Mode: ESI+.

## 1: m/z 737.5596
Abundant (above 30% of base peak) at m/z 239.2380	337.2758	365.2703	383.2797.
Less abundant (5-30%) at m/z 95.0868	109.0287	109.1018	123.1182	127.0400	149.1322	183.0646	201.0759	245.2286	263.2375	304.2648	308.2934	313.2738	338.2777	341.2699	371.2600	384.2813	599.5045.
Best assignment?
Fragments with one fitting formula: 127.0400 C6H7O3+, 109.1018 C8H13+, 109.0287 C6H5O2+. tR 11.0 min.

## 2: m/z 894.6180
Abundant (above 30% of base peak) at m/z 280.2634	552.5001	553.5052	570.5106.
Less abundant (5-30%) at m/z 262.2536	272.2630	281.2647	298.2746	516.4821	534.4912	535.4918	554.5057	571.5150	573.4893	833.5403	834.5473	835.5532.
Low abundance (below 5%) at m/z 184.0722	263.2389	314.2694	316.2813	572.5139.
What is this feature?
Tentative composition C48H90NNaO10P+. Another ion of the same compound would help confirm this. Confidence 0.61. tR 9.3 min.

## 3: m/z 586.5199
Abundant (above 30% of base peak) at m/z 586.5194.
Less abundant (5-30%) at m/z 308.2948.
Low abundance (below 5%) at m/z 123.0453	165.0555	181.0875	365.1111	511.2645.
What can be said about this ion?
Likely formula C36H69NO3 ([M+Na]+, ion C36H69NNaO3+). Another ion of the same compound would help confirm this. Confidence 0.71. tR 12.5 min.

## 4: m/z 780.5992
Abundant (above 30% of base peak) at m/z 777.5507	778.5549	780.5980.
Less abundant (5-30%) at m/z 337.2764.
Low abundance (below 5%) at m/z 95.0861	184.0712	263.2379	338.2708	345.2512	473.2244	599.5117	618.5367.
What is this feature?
Composition C43H83NNaO9+; not identified further. Another ion of the same compound would help confirm this. Some main peaks are unassigned, so the spectrum may be mixed. tR 10.9 min.

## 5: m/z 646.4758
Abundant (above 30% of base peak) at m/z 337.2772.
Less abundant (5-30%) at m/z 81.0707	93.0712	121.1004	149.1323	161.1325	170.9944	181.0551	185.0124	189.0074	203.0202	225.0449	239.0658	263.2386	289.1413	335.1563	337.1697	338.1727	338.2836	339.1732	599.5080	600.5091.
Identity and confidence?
Fragments with one fitting formula: 161.1325 C12H17+, 81.0707 C6H9+. tR 11.6 min.

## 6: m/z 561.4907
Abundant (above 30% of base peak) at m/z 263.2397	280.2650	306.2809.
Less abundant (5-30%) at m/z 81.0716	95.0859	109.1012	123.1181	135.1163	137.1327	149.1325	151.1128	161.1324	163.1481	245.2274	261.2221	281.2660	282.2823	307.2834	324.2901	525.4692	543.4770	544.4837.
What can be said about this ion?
Composition C36H65O4+; not identified further. This scan alone may not settle the call. Some main peaks are unassigned, so the spectrum may be mixed. tR 11.3 min.

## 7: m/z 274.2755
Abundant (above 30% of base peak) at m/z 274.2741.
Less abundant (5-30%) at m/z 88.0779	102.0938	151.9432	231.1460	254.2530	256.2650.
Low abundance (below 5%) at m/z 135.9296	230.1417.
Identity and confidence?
Tentatively Lauryldiethanolamine, CCCCCCCCCCCCN(CCO)CCO or a related isomer (C16H35NO2, [M+H]+). tR 12.6 min.

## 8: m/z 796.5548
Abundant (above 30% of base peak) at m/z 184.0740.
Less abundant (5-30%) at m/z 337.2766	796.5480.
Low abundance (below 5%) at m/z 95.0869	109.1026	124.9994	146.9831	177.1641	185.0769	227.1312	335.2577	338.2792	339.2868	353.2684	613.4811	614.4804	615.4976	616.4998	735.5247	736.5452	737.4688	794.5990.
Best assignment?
Tentative composition C44H79NO9P+. Likely class: Glycerophospholipids. Confidence 0.72. tR 9.5 min.

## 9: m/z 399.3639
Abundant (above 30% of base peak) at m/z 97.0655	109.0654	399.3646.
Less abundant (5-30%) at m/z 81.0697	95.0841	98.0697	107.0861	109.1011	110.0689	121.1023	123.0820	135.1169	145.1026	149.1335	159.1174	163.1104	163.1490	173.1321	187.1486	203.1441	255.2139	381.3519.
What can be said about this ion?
Peaks explained: 381.3519 C28H45+, 159.1174 C12H15+, 109.0654 C7H9O+, 97.0655 C6H9O+. [M+H]+ of C28H46O; best candidate, uncertain: campest-4-en-3-one, CC(C)C(C)CCC(C)C1CCC2C3CCC4=CC(=O)CCC4(C)C3CCC12C. Likely class: Steroids and steroid derivatives. Confidence 0.68. tR 11.0 min.
Possible structures for C28H46O [M+H]+ (probability): campest-4-en-3-one, CC(C)C(C)CCC(C)C1CCC2C3CCC4=CC(=O)CCC4(C)C3CCC12C, p=0.68; CCC(C)CCCC(C)C1CCC2C3CCC4=CC(=O)CCC4(C)C3CCC12C, p=0.03; other, p=0.29

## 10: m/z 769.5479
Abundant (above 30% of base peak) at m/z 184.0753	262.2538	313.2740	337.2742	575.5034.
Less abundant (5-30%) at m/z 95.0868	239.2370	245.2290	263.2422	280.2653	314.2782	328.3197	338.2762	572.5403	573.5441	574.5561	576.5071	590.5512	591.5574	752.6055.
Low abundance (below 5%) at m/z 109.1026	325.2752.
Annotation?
Tentatively the lipid PC 34:5 (C42H74NO8P, [M+NH4]+). This scan alone may not settle the call. Confidence 0.66. tR 11.0 min.

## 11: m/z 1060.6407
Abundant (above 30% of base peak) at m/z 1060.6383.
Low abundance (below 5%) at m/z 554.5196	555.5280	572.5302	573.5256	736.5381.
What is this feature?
Tentative composition C52H95NNaO19+. Another ion of the same compound would help confirm this. tR 9.3 min.

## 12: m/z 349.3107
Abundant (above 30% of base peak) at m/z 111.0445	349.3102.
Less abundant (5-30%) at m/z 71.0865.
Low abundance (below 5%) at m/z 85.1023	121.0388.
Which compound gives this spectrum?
Likely formula C23H40O2 ([M+H]+, ion C23H41O2+). Confidence 0.89. tR 9.6 min.
Possible structures for C23H40O2 [M+H]+ (probability): 5-Heptadecylresorcinol, CCCCCCCCCCCCCCCCCc1cc(O)cc(O)c1, p=0.37; 4-heptadecoxyphenol, CCCCCCCCCCCCCCCCCOc1ccc(O)cc1, p=0.09; 5-(15-methylhexadecyl)benzene-1,3-diol, CC(C)CCCCCCCCCCCCCCc1cc(O)cc(O)c1, p=0.08; 4-heptadecylcatechol, CCCCCCCCCCCCCCCCCc1ccc(O)c(O)c1, p=0.06; 3-Heptadecylcatechol, CCCCCCCCCCCCCCCCCc1cccc(O)c1O, p=0.05; other, p=0.35

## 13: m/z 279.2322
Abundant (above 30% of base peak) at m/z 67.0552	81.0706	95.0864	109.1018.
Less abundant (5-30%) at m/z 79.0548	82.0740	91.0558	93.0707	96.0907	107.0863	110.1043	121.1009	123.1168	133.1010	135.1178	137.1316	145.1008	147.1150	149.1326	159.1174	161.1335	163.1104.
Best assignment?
Probably FA 18:3, C18H30O2, as [M+H]+. Confidence 0.82. tR 8.3 min.

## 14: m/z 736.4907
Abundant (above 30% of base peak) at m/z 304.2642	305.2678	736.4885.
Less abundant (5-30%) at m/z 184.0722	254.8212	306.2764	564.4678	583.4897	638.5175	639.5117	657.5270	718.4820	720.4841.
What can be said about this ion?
Tentative composition C41H71NO8P+. Confidence 0.65. tR 8.1 min.
Possible structures for C41H70NO8P [M+H]+ (probability): LNAPE 36:6|LNAPE 18:3/N-18:3, CCC=CCC=CCC=CCCCCCCCC(=O)NCCOP(=O)(O)OCC(O)COC(=O)CCCCCCCC=CCC=CCC=CCC, p=0.30; other, p=0.70

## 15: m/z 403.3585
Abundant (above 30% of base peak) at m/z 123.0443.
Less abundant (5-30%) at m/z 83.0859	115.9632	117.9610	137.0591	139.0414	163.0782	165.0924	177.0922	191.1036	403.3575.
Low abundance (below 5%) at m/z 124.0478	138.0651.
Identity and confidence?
Fragments with one fitting formula: 165.0924 C10H13O2+, 123.0443 C7H7O2+, 83.0859 C6H11+. tR 10.2 min.

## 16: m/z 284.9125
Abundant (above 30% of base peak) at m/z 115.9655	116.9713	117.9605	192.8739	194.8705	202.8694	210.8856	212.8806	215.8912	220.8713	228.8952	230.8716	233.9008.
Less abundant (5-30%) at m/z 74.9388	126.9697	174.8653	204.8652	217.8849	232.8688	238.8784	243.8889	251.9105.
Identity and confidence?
Likely inorganic or metal-containing ion. Confidence 0.80. tR 11.4 min.

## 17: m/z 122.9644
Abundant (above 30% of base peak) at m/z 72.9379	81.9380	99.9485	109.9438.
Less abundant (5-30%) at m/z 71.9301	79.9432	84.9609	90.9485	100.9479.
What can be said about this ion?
Likely inorganic or metal-containing ion. Confidence 0.80. tR 13.5 min.

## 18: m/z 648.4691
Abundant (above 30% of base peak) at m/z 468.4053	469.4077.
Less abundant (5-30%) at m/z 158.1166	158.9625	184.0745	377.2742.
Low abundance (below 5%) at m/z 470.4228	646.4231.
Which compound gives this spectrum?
Tentatively the lipid HexCer 28:1;O4 (C34H65NO10, [M+H]+). Confidence 0.59. tR 8.2 min.

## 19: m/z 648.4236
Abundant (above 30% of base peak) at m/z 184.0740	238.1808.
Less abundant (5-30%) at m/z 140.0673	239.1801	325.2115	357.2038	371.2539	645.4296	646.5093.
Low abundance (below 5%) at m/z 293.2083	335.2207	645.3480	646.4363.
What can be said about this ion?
Assigned ions: 357.2038 C15H34O7P+, 239.1801 C18H23+, 238.1808 C14H24NO2+, 184.0740 C5H15NO4P+. Tentatively the lipid PS 27:0 (C33H64NO10P, [M+H-H2O]+). Confidence 0.52. tR 8.6 min.

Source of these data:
Source given for the study: food metagenome
MS platform: maXis
Method: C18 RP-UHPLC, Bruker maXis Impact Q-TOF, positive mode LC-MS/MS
Material: food and beverage
Extract: ethanol
Data set: Global Foodomics dataset 3500
Tags: food
